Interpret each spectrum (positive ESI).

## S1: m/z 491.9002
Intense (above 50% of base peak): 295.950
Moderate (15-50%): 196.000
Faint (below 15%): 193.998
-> Likely inorganic or metal-containing ion. Confidence 0.80. Eluted at 295 s.

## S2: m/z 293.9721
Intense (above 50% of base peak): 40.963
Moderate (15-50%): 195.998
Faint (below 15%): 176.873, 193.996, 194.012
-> Likely inorganic or metal-containing ion. Confidence 0.80. Eluted at 294 s.

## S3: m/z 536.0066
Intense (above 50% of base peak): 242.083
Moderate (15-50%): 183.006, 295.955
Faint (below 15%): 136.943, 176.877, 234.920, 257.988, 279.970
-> Unassigned. Eluted at 297 s.

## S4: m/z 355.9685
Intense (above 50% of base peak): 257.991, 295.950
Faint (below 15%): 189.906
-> Likely inorganic or metal-containing ion. Confidence 0.80. Eluted at 291 s.

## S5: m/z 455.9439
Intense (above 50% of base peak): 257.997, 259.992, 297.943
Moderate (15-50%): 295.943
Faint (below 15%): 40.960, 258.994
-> Likely inorganic or metal-containing ion. This scan alone may not settle the call. Confidence 0.78. Eluted at 296 s.

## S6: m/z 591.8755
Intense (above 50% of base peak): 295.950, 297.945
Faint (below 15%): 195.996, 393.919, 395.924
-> Likely inorganic or metal-containing ion. Confidence 0.80. Eluted at 291 s.

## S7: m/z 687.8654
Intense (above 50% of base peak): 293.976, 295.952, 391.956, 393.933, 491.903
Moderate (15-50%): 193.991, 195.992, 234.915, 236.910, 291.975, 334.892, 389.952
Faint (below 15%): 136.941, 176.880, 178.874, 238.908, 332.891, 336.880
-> Likely inorganic or metal-containing ion. Confidence 0.80. Eluted at 290 s.

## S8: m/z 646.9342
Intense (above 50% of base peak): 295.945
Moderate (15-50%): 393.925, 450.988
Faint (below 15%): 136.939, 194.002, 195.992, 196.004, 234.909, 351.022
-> Likely inorganic or metal-containing ion. Confidence 0.80. Eluted at 294 s.

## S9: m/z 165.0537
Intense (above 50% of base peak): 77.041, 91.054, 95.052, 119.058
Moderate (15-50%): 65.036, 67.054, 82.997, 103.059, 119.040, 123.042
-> Ion formula C9H9O3+; adduct and structure open. This ion alone may not settle the call. Much of the strong signal is not assigned to this ion. Eluted at 292 s.

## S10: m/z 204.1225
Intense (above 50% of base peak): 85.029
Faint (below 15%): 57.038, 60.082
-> Ion formula C9H18NO4+; adduct and structure open. This scan alone may not settle the call. Confidence 0.98. Eluted at 295 s.
Peak formulas, by exact mass: m/z 60.082 C3H10N+ loss of C6H8O4; m/z 85.029 C4H5O2+ loss of C5H13NO2

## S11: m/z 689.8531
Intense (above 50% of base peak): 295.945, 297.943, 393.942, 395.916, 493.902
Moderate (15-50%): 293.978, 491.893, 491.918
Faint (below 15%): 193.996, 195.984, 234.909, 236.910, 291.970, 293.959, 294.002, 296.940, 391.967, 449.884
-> Likely inorganic or metal-containing ion. Confidence 0.65. Eluted at 293 s.

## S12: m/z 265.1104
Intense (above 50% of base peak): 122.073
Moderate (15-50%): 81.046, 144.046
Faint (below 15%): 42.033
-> Ion formula probably C12H17N4OS+. Confidence 0.80. Eluted at 298 s.
Peak formulas, by exact mass: m/z 42.033 C2H4N+; m/z 81.046 C4H5N2+ loss of C8H12N2OS; m/z 122.073 C3H12N3S+ loss of C9H5NO

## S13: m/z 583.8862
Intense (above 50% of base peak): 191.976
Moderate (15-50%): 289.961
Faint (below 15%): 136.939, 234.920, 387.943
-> Likely inorganic or metal-containing ion. Confidence 0.65. Eluted at 298 s.

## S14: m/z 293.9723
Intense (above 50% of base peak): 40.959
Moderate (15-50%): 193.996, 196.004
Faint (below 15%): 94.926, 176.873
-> Likely inorganic or metal-containing ion. Confidence 0.80. Eluted at 295 s.

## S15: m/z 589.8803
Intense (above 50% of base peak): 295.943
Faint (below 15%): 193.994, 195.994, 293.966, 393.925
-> Likely inorganic or metal-containing ion. Confidence 0.80. Eluted at 290 s.

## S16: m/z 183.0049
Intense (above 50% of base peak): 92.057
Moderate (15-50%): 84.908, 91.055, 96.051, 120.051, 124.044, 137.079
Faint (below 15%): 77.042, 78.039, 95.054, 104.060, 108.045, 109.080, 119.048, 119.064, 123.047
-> No confident match or formula. Eluted at 296 s.

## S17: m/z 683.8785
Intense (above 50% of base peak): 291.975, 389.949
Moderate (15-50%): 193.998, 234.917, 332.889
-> Likely inorganic or metal-containing ion. Confidence 0.80. Eluted at 296 s.

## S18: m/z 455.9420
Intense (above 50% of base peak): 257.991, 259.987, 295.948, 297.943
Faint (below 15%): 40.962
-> Likely inorganic or metal-containing ion. This scan alone may not settle the call. Confidence 0.78. Eluted at 292 s.

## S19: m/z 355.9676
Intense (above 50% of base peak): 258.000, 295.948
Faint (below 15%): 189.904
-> Likely inorganic or metal-containing ion. This scan alone may not settle the call. Confidence 0.78. Eluted at 292 s.

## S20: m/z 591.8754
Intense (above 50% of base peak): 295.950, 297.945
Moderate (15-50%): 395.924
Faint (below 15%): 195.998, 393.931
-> Likely inorganic or metal-containing ion. Confidence 0.80. Eluted at 290 s.

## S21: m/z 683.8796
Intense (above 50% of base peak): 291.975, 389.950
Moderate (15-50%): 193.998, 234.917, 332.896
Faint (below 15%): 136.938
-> Likely inorganic or metal-containing ion. Confidence 0.80. Eluted at 292 s.

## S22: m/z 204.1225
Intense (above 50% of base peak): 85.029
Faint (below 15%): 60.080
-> Tentatively Acetylcarnitine, CC(=O)OC(CC(=O)O)C[N+](C)(C)C or a related isomer (C9H18NO4, [M]+). Confidence 0.65. Eluted at 296 s.
Structure candidates for C9H18NO4 [M+H]+, most likely first: 30% Acetylcarnitine, CC(=O)OC(CC(=O)O)C[N+](C)(C)C; 70% none of these
Peak formulas, by exact mass: m/z 60.080 C3H10N+ loss of C6H8O4; m/z 85.029 C4H5O2+ loss of C5H13NO2

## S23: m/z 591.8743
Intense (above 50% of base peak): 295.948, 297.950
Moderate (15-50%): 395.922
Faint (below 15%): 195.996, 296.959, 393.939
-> Likely inorganic or metal-containing ion. Confidence 0.80. Eluted at 295 s.

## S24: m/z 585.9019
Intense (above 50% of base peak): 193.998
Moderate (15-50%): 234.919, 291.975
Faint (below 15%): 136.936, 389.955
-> Likely inorganic or metal-containing ion. Confidence 0.80. Eluted at 296 s.

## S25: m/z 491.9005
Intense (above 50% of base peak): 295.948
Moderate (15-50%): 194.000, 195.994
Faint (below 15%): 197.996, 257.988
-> Likely inorganic or metal-containing ion. Confidence 0.80. Eluted at 291 s.

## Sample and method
Source: Homo sapiens
Mass spectrometer: ABI Sciex 6600 TripleTOF
Material: Cultured cells
Genotype: wild type
Strain: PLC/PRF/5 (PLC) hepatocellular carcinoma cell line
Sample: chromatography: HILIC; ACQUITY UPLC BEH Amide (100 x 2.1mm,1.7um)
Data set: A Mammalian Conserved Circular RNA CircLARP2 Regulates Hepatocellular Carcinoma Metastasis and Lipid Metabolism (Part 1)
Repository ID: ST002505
